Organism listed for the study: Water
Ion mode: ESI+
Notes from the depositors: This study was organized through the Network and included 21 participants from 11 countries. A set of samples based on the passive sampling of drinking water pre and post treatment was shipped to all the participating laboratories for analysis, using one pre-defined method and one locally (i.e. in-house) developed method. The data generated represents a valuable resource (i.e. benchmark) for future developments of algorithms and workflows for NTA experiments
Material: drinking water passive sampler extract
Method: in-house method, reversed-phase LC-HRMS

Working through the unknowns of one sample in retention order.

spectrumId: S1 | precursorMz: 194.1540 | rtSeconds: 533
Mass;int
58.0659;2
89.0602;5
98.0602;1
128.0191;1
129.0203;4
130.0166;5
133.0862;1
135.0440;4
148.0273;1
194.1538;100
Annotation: Best ion formula, uncertain: C12H20NO+. This spectrum alone may not be enough to confirm it.

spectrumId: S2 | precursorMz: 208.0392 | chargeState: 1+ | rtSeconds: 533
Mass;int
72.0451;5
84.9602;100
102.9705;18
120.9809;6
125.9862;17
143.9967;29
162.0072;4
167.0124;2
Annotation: Reads as calcium adduct ion (CaC7H10N3O2+). Estimated probability 0.80.

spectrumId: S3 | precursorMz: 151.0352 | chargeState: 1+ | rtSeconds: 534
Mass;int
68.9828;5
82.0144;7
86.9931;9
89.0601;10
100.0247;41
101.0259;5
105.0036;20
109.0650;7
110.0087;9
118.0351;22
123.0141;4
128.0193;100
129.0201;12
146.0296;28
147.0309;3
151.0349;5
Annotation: Reads as magnesium adduct ion (MgC5H7N2O2+). Estimated probability 0.79.

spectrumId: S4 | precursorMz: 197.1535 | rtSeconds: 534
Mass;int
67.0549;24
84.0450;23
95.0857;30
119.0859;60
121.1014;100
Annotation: C12H21O2+; most likely C12H20O2 as [M+H]+. No structure assigned. Estimated probability 0.83.
Assigned peaks: 67.0549 C5H7+; 95.0857 C7H11+; 119.0859 C9H11+; 121.1014 C9H13+
Possible structures for C12H20O2 [M+H]+ (probability): 3-(2-oxopropyl)-4-propan-2-ylcyclohexan-1-one, CC(=O)CC1CC(=O)CCC1C(C)C (0.26); 4-(2,6-dimethylcyclohex-3-en-1-yl)-4-hydroxybutan-2-one, CC(=O)CC(O)C1C(C)C=CCC1C (0.14); 3,6-dimethyl-2-(3-oxobutyl)cyclohexan-1-one, CC(=O)CCC1C(=O)C(C)CCC1C (0.11); something else (0.49)

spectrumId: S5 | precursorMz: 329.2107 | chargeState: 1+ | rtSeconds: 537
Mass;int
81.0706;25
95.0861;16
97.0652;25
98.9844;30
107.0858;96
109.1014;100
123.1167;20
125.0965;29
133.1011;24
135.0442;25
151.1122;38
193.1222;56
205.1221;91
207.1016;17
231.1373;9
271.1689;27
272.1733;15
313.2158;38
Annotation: C21H29O3+; most likely C21H28O3 as [M+H]+. No structure assigned. Estimated probability 0.75.
Assigned peaks: 81.0706 C6H9+; 95.0861 C7H11+; 97.0652 C6H9O+; 107.0858 C8H11+; 109.1014 C8H13+; 123.1167 C9H15+; 125.0965 C8H13O+; 133.1011 C10H13+; 135.0442 C8H7O2+; 151.1122 C10H15O+; 193.1222 C12H17O2+; 205.1221 C13H17O2+; 207.1016 C12H15O3+; 231.1373 C15H19O2+; 271.1689 C18H23O2+

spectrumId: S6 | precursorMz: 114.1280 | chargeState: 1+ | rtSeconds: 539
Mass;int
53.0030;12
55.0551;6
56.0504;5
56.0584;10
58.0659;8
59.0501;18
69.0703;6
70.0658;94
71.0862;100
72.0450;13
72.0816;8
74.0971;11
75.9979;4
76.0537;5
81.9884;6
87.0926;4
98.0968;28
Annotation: Best ion formula, uncertain: C7H16N+. Estimated probability 0.67.
Assigned peaks: 55.0551 C4H7+; 56.0504 C3H6N+; 58.0659 C3H8N+; 69.0703 C5H9+; 70.0658 C4H8N+; 71.0862 C5H11+; 72.0816 C4H10N+; 74.0971 C4H12N+; 98.0968 C6H12N+

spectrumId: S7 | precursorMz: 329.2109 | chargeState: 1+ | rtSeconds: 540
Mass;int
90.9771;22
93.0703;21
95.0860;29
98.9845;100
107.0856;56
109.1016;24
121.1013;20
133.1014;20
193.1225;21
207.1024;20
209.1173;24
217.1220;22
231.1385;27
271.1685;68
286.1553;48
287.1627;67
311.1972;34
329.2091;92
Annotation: C21H29O3+; most likely C21H28O3 as [M+H]+. No structure assigned. Likely class: Benzopyrans. Estimated probability 0.83.
Assigned peaks: 93.0703 C7H9+; 95.0860 C7H11+; 107.0856 C8H11+; 109.1016 C8H13+; 121.1013 C9H13+; 133.1014 C10H13+; 193.1225 C12H17O2+; 207.1024 C12H15O3+; 209.1173 C12H17O3+; 217.1220 C14H17O2+; 231.1385 C15H19O2+; 271.1685 C18H23O2+; 286.1553 C18H22O3+•; 329.2091 C21H29O3+ precursor
Possible structures for C21H28O3 [M+H]+ (probability): CCCCCc1cc(O)c2c(c1)OC(C)(C)C1=C2C(=O)C(C)CC1 (0.08); CCCCCc1cc(O)c2c(c1)OC(C)(C)C1=C2CC(C)CC1=O (0.08); something else (0.84)

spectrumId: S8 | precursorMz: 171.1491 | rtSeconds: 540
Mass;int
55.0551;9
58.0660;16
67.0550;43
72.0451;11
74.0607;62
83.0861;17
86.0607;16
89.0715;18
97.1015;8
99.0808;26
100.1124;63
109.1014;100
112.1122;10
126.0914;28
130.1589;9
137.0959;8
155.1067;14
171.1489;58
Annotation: C9H19N2O+; most likely C9H18N2O as [M+H]+. No structure assigned. Estimated probability 0.85.
Assigned peaks: 55.0551 C4H7+; 58.0660 C3H8N+; 67.0550 C5H7+; 72.0451 C3H6NO+; 74.0607 C3H8NO+; 83.0861 C6H11+; 86.0607 C4H8NO+; 89.0715 C3H9N2O+; 97.1015 C7H13+; 99.0808 C6H11O+; 100.1124 C6H14N+; 109.1014 C8H13+; 112.1122 C7H14N+; 126.0914 C7H12NO+; 171.1489 C9H19N2O+ precursor

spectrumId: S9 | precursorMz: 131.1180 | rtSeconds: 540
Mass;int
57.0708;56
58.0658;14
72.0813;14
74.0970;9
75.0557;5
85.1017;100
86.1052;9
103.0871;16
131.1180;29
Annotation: C6H15N2O+; most likely C6H14N2O as [M+H]+. No structure assigned. Estimated probability 0.93.
Assigned peaks: 57.0708 C4H9+; 58.0658 C3H8N+; 72.0813 C4H10N+; 74.0970 C4H12N+; 75.0557 C2H7N2O+; 103.0871 C4H11N2O+; 131.1180 C6H15N2O+ precursor
Possible structures for C6H14N2O [M+H]+ (probability): N-butyl-N-ethylnitrous amide, CCCCN(CC)N=O (0.31); something else (0.69)

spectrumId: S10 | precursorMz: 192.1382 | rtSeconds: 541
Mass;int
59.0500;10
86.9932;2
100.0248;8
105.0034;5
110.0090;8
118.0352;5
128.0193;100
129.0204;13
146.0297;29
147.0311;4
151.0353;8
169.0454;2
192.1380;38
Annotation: Composition C12H18NO+; not identified further. This scan alone may not settle the call. Much of the strong signal is not assigned to this ion.

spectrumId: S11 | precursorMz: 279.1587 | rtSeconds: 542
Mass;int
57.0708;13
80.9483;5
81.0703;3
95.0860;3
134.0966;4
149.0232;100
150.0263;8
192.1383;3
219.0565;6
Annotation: C16H23O4+; most likely C16H22O4 as [M+H]+. No structure assigned. Likely class: Benzene and substituted derivatives. This scan alone may not settle the call. Estimated probability 0.93.
Assigned peaks: 57.0708 C4H9+; 149.0232 C8H5O3+
Possible structures for C16H22O4 [M+H]+ (probability): Dibutyl phthalate, CCCCOC(=O)c1ccccc1C(=O)OCCCC (0.14); Diisobutyl phthalate, CC(C)COC(=O)c1ccccc1C(=O)OCC(C)C (0.07); Octyl hydrogen phthalate, CCCCCCCCOC(=O)c1ccccc1C(=O)O (0.03); something else (0.76)

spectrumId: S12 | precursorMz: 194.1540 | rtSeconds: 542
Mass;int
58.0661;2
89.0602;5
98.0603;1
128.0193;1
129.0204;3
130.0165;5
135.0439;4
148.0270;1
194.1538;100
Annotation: Best ion formula, uncertain: C12H20NO+. This spectrum alone may not be enough to confirm it.

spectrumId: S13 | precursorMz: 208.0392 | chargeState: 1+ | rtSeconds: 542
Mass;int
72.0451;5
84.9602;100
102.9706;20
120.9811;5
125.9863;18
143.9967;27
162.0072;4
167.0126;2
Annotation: Reads as calcium adduct ion (CaC7H10N3O2+). Estimated probability 0.80.

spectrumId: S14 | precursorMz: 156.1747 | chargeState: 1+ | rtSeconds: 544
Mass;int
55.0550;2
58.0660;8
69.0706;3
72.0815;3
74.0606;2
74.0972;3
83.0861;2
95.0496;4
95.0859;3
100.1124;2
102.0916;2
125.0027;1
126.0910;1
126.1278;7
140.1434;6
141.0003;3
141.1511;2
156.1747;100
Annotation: Composition C10H22N+; not identified further. This scan alone may not settle the call. Estimated probability 0.96.
Assigned peaks: 55.0550 C4H7+; 58.0660 C3H8N+; 69.0706 C5H9+; 72.0815 C4H10N+; 74.0972 C4H12N+; 83.0861 C6H11+; 100.1124 C6H14N+; 126.1278 C8H16N+; 140.1434 C9H18N+; 156.1747 C10H22N+ precursor

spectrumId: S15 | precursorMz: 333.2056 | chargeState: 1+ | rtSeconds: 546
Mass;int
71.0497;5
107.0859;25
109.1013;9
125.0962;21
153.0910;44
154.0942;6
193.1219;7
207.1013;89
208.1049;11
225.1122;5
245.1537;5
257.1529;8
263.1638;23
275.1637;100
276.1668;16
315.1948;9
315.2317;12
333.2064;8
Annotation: [M+H]+ of C20H28O4; a weak lead is Cannabichromanon, CCCCCc1cc(O)c2c(c1)OC(C)(C)C(CCC(C)=O)C2=O or something close to it. Likely class: Benzopyrans. Estimated probability 0.52.
Assigned peaks: 71.0497 C4H7O+; 107.0859 C8H11+; 109.1013 C8H13+; 125.0962 C8H13O+; 153.0910 C9H13O2+; 193.1219 C12H17O2+; 207.1013 C12H15O3+; 225.1122 C12H17O4+; 245.1537 C16H21O2+; 257.1529 C17H21O2+; 263.1638 C16H23O3+; 275.1637 C17H23O3+; 315.1948 C20H27O3+; 333.2064 C20H29O4+ precursor
Possible structures for C20H28O4 [M+H]+ (probability): Cannabichromanon, CCCCCc1cc(O)c2c(c1)OC(C)(C)C(CCC(C)=O)C2=O (0.47); something else (0.53)

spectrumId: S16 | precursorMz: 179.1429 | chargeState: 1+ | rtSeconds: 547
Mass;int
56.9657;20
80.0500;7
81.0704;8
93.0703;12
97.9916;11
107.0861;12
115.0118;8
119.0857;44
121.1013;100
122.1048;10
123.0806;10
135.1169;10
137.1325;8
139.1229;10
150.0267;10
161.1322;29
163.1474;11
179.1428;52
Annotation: C12H19O+; most likely C12H18O as [M+H]+. No structure assigned. Estimated probability 0.80.
Assigned peaks: 81.0704 C6H9+; 93.0703 C7H9+; 107.0861 C8H11+; 119.0857 C9H11+; 121.1013 C9H13+; 123.0806 C8H11O+; 135.1169 C10H15+; 137.1325 C10H17+; 161.1322 C12H17+; 179.1428 C12H19O+ precursor

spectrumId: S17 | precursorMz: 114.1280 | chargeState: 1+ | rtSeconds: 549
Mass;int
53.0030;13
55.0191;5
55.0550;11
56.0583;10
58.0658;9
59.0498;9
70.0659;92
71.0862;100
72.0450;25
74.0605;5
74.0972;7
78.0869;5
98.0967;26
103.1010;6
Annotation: Best ion formula, uncertain: C7H16N+. Estimated probability 0.67.
Assigned peaks: 55.0550 C4H7+; 58.0658 C3H8N+; 70.0659 C4H8N+; 71.0862 C5H11+; 74.0972 C4H12N+; 98.0967 C6H12N+

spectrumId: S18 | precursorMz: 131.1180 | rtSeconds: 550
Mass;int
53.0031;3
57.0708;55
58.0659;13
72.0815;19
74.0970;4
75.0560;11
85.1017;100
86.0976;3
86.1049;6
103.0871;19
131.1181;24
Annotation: C6H15N2O+; most likely C6H14N2O as [M+H]+. No structure assigned. Estimated probability 0.93.
Assigned peaks: 57.0708 C4H9+; 58.0659 C3H8N+; 72.0815 C4H10N+; 75.0560 C2H7N2O+; 103.0871 C4H11N2O+; 131.1181 C6H15N2O+ precursor
Possible structures for C6H14N2O [M+H]+ (probability): N-butyl-N-ethylnitrous amide, CCCCN(CC)N=O (0.31); something else (0.69)

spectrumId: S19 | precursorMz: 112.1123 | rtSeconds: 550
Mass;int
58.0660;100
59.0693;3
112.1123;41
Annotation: Best ion formula, uncertain: C7H14N+. This spectrum alone may not be enough to confirm it. Estimated probability 0.54.
Assigned peaks: 58.0660 C3H8N+; 112.1123 C7H14N+ precursor
Possible structures for C7H14N [M]+ (probability): 1,1-dimethyl-3,6-dihydro-2H-pyridin-1-ium, C[N+]1(C)CC=CCC1 (0.18); something else (0.82)

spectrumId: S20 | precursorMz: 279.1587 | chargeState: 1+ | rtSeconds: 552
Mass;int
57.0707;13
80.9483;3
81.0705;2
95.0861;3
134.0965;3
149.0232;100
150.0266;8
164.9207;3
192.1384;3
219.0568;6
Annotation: C16H23O4+; most likely C16H22O4 as [M+H]+. No structure assigned. Likely class: Benzene and substituted derivatives. This scan alone may not settle the call. Estimated probability 0.93.
Assigned peaks: 57.0707 C4H9+; 149.0232 C8H5O3+
Possible structures for C16H22O4 [M+H]+ (probability): Dibutyl phthalate, CCCCOC(=O)c1ccccc1C(=O)OCCCC (0.13); Diisobutyl phthalate, CC(C)COC(=O)c1ccccc1C(=O)OCC(C)C (0.05); CC(=O)OCc1c(C)c(C)c(C)c(COC(C)=O)c1C (0.05); CC(=O)OCc1c(C)c(C)c(C)c(C)c1COC(C)=O (0.03); something else (0.74)

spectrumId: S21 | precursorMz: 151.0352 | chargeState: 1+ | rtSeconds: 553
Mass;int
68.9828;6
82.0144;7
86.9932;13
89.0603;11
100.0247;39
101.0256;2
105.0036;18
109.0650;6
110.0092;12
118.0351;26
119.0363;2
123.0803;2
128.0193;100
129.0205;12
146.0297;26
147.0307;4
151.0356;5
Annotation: Reads as magnesium adduct ion (MgC5H7N2O2+). Estimated probability 0.79.

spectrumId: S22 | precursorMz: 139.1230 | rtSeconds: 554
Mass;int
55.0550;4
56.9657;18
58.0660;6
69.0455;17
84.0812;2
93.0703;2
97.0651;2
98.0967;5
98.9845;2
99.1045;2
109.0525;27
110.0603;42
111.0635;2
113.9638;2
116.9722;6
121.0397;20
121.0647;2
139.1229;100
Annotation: Fragments with one fitting formula: 98.0967 C6H12N+. No confident formula. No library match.

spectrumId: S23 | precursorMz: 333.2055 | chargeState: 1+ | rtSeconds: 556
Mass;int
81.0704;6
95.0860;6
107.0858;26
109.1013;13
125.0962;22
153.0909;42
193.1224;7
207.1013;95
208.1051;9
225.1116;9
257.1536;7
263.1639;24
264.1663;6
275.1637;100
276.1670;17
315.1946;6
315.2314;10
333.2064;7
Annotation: [M+H]+ of C20H28O4; a weak lead is Cannabichromanon, CCCCCc1cc(O)c2c(c1)OC(C)(C)C(CCC(C)=O)C2=O or something close to it. Likely class: Benzopyrans. Estimated probability 0.52.
Assigned peaks: 81.0704 C6H9+; 95.0860 C7H11+; 107.0858 C8H11+; 109.1013 C8H13+; 125.0962 C8H13O+; 153.0909 C9H13O2+; 193.1224 C12H17O2+; 207.1013 C12H15O3+; 225.1116 C12H17O4+; 257.1536 C17H21O2+; 263.1639 C16H23O3+; 275.1637 C17H23O3+; 315.1946 C20H27O3+; 333.2064 C20H29O4+ precursor
Possible structures for C20H28O4 [M+H]+ (probability): Cannabichromanon, CCCCCc1cc(O)c2c(c1)OC(C)(C)C(CCC(C)=O)C2=O (0.47); something else (0.53)

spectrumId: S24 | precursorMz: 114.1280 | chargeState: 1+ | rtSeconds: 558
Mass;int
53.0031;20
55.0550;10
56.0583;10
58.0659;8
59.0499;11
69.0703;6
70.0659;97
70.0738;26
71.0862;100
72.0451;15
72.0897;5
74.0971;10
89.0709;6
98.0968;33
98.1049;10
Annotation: Best ion formula, uncertain: C7H16N+. Estimated probability 0.67.
Assigned peaks: 55.0550 C4H7+; 58.0659 C3H8N+; 69.0703 C5H9+; 70.0659 C4H8N+; 71.0862 C5H11+; 74.0971 C4H12N+; 98.0968 C6H12N+

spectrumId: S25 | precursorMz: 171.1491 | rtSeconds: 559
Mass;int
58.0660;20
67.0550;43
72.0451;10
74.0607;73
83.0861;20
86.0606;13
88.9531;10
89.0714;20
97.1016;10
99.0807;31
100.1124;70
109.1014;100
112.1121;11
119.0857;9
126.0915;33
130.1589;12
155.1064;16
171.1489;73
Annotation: C9H19N2O+; most likely C9H18N2O as [M+H]+. No structure assigned. Estimated probability 0.85.
Assigned peaks: 58.0660 C3H8N+; 67.0550 C5H7+; 72.0451 C3H6NO+; 74.0607 C3H8NO+; 83.0861 C6H11+; 86.0606 C4H8NO+; 89.0714 C3H9N2O+; 97.1016 C7H13+; 99.0807 C6H11O+; 100.1124 C6H14N+; 109.1014 C8H13+; 112.1121 C7H14N+; 126.0915 C7H12NO+; 171.1489 C9H19N2O+ precursor
